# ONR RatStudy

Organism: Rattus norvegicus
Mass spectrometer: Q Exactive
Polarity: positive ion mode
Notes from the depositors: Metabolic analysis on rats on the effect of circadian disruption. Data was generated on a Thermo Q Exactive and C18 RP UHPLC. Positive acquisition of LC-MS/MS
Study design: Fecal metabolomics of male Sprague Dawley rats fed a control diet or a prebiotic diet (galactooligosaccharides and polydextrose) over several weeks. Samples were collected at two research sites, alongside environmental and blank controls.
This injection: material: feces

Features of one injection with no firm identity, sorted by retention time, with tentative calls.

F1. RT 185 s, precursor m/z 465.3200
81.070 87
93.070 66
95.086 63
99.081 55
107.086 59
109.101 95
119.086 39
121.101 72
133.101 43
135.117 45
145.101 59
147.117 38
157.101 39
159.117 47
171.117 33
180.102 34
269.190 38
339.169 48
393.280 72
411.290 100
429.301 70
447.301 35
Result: Precursor loses 2 H2O to 429.301, 3 H2O to 411.290. By mass alone: 171.117 C13H15+, 159.117 C12H15+, 157.101 C12H13+, 147.117 C11H15+, 145.101 C11H13+, 135.117 C10H15+, 133.101 C10H13+, 119.086 C9H11+, 109.101 C8H13+, 107.086 C8H11+, 95.086 C7H11+, 93.070 C7H9+, 81.070 C6H9+. No confident formula. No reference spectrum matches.

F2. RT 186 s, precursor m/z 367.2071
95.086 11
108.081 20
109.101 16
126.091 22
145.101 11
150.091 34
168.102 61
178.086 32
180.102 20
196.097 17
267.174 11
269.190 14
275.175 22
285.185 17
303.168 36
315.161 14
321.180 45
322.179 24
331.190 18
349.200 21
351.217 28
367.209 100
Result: Best ion formula, uncertain: C18H32NaO6+. A better scan would help confirm this. Some main peaks are unassigned, so the spectrum may be mixed.

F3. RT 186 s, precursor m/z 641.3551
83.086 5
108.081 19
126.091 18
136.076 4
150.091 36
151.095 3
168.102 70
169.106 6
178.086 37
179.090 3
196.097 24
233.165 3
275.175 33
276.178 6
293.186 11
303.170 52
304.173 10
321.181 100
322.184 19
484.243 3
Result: Best ion formula, uncertain: C34H49N4O8+. Another ion of the same compound would help confirm this. (p = 0.71).
Peaks:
  m/z 321.181 C17H25N2O4+
  m/z 303.170 C17H23N2O3+
  m/z 293.186 C16H25N2O3+
  m/z 275.175 C16H23N2O2+
  m/z 196.097 C10H14NO3+
  m/z 178.086 C10H12NO2+
  m/z 168.102 C9H14NO2+
  m/z 150.091 C9H12NO+
  m/z 136.076 C8H10NO+
  m/z 126.091 C7H12NO+
  m/z 108.081 C7H10N+
  m/z 83.086 C6H11+
